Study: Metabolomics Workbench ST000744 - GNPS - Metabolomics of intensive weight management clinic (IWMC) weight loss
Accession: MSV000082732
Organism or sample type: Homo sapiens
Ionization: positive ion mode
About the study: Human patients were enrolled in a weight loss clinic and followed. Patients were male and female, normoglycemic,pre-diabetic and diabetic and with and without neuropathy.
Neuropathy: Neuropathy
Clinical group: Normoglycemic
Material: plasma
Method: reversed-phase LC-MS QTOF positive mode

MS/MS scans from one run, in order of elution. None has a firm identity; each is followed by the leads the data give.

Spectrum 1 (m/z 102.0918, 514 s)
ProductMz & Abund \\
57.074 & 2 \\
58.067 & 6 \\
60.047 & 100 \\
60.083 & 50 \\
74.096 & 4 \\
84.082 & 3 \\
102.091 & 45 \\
Best ion formula, uncertain: C5H12NO+.

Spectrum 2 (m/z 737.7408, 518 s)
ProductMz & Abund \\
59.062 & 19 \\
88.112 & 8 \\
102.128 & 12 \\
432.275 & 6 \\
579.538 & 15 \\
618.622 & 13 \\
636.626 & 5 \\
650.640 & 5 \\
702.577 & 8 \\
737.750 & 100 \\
Fragments with one fitting formula: 102.128 C6H16N+, 88.112 C5H14N+. No confident formula. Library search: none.

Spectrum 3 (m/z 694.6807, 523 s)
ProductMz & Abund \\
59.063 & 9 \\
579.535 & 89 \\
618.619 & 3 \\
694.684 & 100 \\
Reads as inorganic or metal-containing ion.

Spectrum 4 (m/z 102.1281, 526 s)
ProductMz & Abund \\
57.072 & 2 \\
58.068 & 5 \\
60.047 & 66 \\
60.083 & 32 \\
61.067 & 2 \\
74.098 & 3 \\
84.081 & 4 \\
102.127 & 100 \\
Best ion formula, uncertain: C6H16N+.

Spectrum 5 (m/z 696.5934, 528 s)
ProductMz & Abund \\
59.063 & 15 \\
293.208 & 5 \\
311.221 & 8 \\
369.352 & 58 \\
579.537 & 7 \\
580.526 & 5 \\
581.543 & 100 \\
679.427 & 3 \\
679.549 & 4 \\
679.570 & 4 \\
Ion formula C45H78NO4+; adduct and structure open. A better scan would help confirm this.

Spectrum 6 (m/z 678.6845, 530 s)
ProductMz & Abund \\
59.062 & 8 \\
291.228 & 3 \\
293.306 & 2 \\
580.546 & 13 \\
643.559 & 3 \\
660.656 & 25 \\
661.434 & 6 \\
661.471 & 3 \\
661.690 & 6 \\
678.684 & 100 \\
Reads as inorganic or metal-containing ion. A better scan would help confirm this.

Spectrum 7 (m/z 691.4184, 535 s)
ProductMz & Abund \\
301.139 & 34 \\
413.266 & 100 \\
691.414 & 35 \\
Best ion formula, uncertain: C40H60NaO8+.
Fragment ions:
  m/z 691.414 precursor
  m/z 301.139 C16H22NaO4+

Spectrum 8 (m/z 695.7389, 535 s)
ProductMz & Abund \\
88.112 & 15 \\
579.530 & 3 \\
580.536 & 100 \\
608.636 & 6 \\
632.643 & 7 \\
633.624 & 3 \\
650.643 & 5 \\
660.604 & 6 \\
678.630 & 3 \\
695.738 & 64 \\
Reads as inorganic or metal-containing ion.

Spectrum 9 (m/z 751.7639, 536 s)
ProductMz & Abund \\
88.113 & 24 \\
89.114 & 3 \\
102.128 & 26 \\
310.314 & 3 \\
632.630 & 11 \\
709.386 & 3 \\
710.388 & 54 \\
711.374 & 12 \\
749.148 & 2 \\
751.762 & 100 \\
Fragments with one fitting formula: 102.128 C6H16N+, 88.113 C5H14N+. No confident formula. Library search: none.

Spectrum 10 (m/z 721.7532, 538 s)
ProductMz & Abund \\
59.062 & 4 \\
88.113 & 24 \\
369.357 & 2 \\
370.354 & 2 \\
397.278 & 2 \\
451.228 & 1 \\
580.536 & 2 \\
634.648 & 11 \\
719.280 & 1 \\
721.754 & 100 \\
Fragments with one fitting formula: 88.113 C5H14N+. Candidate ion formulas, none certain: C47H97N2O2+ 0.27. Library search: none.

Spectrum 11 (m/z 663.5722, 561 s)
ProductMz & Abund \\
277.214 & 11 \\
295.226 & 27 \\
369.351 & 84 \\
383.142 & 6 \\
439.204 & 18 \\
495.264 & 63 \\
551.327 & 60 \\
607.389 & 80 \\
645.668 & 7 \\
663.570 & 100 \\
Ion C45H75O3+, likely [M+H]+ of C45H74O3; structure open.

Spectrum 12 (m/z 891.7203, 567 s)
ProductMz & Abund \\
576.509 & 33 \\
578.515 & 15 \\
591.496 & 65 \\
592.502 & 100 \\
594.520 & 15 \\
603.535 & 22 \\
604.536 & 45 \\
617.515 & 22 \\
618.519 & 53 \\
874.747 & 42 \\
Best ion formula, uncertain: C57H96NO6+.

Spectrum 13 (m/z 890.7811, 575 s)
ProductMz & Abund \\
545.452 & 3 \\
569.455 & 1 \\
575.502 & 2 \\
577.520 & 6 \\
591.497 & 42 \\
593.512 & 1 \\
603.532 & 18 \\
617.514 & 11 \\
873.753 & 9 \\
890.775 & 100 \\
Best ion formula, uncertain: C55H104NO7+.
Fragment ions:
  m/z 890.775 precursor
  m/z 873.753 C55H101O7+ (loss of NH3)
  m/z 617.514 C39H69O5+
  m/z 603.532 C39H71O4+
  m/z 591.497 C37H67O5+
  m/z 577.520 C37H69O4+
  m/z 575.502 C37H67O4+

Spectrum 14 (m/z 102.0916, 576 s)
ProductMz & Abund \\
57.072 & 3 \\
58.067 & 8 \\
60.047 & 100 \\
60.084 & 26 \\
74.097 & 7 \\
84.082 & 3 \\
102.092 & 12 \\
Best ion formula, uncertain: C5H12NO+. Some main peaks are unassigned, so the spectrum may be mixed.

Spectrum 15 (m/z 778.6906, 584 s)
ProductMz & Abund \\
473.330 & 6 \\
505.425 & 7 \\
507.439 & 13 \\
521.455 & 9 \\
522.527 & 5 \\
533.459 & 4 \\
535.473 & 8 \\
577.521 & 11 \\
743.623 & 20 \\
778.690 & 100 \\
Ion formula C48H92NO6+; adduct and structure open. Class: Glycerolipids.
Fragment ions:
  m/z 778.690 precursor
  m/z 577.521 C37H69O4+
  m/z 535.473 C34H63O4+
  m/z 533.459 C34H61O4+
  m/z 522.527 C34H68NO2+
  m/z 521.455 C33H61O4+
  m/z 507.439 C32H59O4+
  m/z 505.425 C32H57O4+

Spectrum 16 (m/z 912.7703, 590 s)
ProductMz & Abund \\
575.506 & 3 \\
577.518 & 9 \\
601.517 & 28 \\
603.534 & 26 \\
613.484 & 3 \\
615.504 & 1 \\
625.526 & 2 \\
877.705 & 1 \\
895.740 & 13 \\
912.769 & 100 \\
Best ion formula, uncertain: C57H102NO7+.
Fragment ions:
  m/z 912.769 precursor
  m/z 895.740 C57H99O7+ (loss of NH3)
  m/z 613.484 C39H65O5+
  m/z 603.534 C39H71O4+
  m/z 601.517 C39H69O4+
  m/z 577.518 C37H69O4+

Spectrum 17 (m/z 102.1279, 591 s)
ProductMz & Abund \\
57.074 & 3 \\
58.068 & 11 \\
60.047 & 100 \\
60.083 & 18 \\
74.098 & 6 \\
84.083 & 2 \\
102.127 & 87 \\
Best ion formula, uncertain: C6H16N+. Some main peaks are unassigned, so the spectrum may be mixed.

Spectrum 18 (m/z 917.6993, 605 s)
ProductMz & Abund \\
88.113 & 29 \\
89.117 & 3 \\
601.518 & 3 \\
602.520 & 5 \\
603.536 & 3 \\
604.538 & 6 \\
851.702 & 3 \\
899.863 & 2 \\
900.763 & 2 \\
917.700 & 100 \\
Ion formula C57H98KO6+; adduct and structure open. This ion alone may not settle the call.

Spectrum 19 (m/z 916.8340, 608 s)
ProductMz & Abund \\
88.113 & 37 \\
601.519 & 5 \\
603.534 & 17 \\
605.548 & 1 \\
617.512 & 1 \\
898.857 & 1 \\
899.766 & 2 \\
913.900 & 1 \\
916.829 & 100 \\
Ion formula C58H110NO6+; adduct and structure open. A better scan would help confirm this.

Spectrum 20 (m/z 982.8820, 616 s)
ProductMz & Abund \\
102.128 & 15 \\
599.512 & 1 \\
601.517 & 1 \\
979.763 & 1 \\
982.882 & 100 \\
Best ion formula, uncertain: C63H116NO6+. A better scan would help confirm this.
Fragment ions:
  m/z 982.882 precursor
  m/z 601.517 C39H69O4+

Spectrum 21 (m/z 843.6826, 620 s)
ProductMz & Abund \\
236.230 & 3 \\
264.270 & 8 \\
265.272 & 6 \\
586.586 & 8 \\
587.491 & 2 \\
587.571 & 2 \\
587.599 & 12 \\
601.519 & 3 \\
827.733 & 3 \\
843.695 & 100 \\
Ion formula C51H96KO6+; adduct and structure open. This ion alone may not settle the call.

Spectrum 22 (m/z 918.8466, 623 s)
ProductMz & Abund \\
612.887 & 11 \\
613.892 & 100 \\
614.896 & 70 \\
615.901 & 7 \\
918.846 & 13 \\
Best ion formula, uncertain: C58H112NO6+. A better scan would help confirm this. Some main peaks are unassigned, so the spectrum may be mixed.

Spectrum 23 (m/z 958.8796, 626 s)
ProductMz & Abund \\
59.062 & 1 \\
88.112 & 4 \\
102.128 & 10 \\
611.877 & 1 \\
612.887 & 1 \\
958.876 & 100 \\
Best ion formula, uncertain: C61H116NO6+.

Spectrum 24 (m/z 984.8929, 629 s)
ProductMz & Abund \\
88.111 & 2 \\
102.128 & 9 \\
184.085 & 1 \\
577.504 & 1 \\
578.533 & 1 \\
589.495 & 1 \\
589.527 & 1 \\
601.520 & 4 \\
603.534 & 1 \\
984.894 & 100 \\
Best ion formula, uncertain: C63H118NO6+. Class: Glycerolipids.
Fragment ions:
  m/z 984.894 precursor
  m/z 603.534 C39H71O4+
  m/z 601.520 C39H69O4+
  m/z 577.504 C36H67NO4+•

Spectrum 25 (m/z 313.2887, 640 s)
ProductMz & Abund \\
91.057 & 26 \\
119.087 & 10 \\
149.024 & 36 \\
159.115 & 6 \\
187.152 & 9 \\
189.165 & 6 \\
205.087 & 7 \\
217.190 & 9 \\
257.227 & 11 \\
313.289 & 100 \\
Neutral losses: C4H8 to 257.227. No confident formula. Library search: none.

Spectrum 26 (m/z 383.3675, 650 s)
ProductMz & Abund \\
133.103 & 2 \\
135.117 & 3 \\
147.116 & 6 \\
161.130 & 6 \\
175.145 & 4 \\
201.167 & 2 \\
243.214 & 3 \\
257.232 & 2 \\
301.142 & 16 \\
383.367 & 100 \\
Fragments with one fitting formula: 147.116 C11H15+, 135.117 C10H15+. No confident formula. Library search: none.

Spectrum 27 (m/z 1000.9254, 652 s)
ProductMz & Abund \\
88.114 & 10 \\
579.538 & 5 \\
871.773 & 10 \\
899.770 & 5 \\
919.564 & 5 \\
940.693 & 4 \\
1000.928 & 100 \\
Best ion formula, uncertain: C64H122NO6+.

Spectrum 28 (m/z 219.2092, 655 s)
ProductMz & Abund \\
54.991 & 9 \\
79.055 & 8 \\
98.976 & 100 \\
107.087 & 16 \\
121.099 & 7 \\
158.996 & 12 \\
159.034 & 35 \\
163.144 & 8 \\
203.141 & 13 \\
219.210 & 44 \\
Best ion formula, uncertain: C16H27+. This spectrum alone may not be enough to confirm it. Some main peaks are unassigned, so the spectrum may be mixed.

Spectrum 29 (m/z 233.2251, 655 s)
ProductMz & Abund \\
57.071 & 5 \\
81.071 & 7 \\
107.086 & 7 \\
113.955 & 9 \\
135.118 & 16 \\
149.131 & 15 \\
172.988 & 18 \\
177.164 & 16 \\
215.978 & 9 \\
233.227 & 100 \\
Best ion formula, uncertain: C17H29+. This spectrum alone may not be enough to confirm it.

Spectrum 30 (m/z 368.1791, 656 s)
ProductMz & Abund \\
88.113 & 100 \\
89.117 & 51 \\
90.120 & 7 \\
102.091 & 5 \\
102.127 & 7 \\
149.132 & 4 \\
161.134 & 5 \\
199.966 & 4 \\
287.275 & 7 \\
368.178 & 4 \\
Fragments with one fitting formula: 102.127 C6H16N+, 102.091 C5H12NO+, 88.113 C5H14N+. No confident formula. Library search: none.
